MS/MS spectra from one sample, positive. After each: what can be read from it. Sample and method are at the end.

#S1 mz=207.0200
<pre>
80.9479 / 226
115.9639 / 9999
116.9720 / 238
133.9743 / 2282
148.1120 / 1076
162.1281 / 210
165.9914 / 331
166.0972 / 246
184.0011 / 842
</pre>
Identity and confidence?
Likely inorganic or metal-containing ion. A better scan would help confirm this. Elutes at 558 s.

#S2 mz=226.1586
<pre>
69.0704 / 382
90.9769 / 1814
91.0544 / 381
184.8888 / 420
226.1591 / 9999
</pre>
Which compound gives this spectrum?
Composition C16H20N+; not identified further. A better scan would help confirm this. Elutes at 558 s.

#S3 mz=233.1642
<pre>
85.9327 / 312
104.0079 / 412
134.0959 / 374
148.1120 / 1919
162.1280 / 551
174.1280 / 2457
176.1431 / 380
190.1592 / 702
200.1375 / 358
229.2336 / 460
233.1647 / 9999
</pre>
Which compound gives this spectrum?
C14H21N2O+; most likely C14H20N2O as [M+H]+. No structure assigned. Elutes at 559 s.
Peaks: 134.0959: C9H12N+ | 148.1120: C10H14N+ | 162.1280: C11H16N+ | 174.1280: C12H16N+ | 176.1431: C12H18N+ | 190.1592: C13H20N+ | 233.1647: precursor

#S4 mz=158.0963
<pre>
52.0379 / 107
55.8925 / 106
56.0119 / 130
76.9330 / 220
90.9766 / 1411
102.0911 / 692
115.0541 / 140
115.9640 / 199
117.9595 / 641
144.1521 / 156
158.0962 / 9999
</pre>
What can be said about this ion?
Likely inorganic or metal-containing ion. A better scan would help confirm this. Elutes at 560 s.

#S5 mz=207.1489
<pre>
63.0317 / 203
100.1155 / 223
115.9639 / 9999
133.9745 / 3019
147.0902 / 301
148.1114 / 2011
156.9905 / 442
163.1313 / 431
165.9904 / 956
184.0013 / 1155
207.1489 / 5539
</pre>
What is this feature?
Best ion formula, uncertain: C12H19N2O+. Another ion of the same compound would help confirm this. Elutes at 560 s.

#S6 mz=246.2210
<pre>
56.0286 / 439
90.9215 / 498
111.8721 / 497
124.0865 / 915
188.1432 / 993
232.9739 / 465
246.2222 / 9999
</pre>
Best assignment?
C17H28N+; most likely C17H27N as [M+H]+. No structure assigned. Elutes at 560 s.

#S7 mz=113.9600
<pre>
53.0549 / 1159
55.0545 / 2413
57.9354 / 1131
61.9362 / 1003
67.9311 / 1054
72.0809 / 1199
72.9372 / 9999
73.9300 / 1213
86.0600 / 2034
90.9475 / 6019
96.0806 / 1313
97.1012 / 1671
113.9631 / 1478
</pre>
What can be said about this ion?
Likely inorganic or metal-containing ion. A better scan would help confirm this. Elutes at 561 s.

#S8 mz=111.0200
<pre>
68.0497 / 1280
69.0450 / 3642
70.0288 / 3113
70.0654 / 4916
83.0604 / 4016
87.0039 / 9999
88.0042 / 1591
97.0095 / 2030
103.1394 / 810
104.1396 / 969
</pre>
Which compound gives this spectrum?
Unassigned. Elutes at 561 s.

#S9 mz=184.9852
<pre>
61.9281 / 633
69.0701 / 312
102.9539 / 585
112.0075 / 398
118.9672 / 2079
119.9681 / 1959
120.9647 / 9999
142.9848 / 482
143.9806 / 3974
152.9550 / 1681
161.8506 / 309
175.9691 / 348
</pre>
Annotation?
Likely inorganic or metal-containing ion. Elutes at 562 s.

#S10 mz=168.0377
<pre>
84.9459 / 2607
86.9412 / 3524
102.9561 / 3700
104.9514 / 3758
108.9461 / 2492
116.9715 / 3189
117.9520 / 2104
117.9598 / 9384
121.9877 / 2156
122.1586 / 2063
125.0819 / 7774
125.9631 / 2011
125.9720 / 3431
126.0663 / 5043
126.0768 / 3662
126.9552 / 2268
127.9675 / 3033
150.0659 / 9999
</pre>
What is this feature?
Likely inorganic or metal-containing ion. A better scan would help confirm this. Elutes at 563 s.

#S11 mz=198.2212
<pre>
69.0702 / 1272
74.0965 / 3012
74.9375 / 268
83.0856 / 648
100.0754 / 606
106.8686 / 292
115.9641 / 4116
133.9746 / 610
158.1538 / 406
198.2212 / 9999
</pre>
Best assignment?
C13H28N+; most likely C13H27N as [M+H]+. No structure assigned. Elutes at 563 s.

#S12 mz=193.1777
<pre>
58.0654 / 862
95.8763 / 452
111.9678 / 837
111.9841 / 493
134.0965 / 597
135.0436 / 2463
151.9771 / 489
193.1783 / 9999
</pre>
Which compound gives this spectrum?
Best ion formula, uncertain: C13H22N+. The selected precursor is its M+1 isotope peak. Elutes at 564 s.

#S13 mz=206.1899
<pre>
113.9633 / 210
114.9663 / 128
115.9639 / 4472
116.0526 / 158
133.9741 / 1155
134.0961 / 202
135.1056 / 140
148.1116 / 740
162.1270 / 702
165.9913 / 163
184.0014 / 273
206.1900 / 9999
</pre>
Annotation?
Fragments with one fitting formula: 162.1270 C11H16N+, 148.1116 C10H14N+. Elutes at 564 s.

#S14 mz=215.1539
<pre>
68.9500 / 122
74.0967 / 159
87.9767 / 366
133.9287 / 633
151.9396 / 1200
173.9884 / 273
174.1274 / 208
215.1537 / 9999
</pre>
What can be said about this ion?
Likely inorganic or metal-containing ion. Elutes at 566 s.

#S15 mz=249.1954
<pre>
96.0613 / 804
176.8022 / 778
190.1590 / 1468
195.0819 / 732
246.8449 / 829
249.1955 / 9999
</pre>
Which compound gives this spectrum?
Best ion formula, uncertain: C15H25N2O+. Elutes at 566 s.

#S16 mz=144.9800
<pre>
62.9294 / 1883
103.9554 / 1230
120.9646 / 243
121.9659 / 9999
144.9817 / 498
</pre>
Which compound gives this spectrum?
Likely inorganic or metal-containing ion. A better scan would help confirm this. Elutes at 571 s.

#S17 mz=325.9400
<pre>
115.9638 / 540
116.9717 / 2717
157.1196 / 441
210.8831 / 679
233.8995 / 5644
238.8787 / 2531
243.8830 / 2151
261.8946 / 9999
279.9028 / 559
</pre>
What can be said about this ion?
Likely inorganic or metal-containing ion. Elutes at 579 s.

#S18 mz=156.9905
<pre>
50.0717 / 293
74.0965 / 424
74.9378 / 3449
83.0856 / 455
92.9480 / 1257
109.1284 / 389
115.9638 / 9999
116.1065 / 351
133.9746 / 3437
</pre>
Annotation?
Likely inorganic or metal-containing ion. Elutes at 580 s.

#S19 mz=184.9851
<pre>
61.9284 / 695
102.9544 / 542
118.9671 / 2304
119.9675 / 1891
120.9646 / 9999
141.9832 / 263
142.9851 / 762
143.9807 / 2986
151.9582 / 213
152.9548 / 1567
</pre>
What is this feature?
Likely inorganic or metal-containing ion. Elutes at 582 s.

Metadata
Organism: Rattus
Instrument: Q Exactive
Preparation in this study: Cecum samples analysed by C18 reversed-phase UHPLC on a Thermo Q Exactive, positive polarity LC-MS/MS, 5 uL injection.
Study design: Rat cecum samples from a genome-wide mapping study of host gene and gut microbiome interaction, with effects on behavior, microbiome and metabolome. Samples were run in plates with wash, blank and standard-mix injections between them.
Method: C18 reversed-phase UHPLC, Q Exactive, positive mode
Material: cecum
Data set: SEED - Rat Cecum
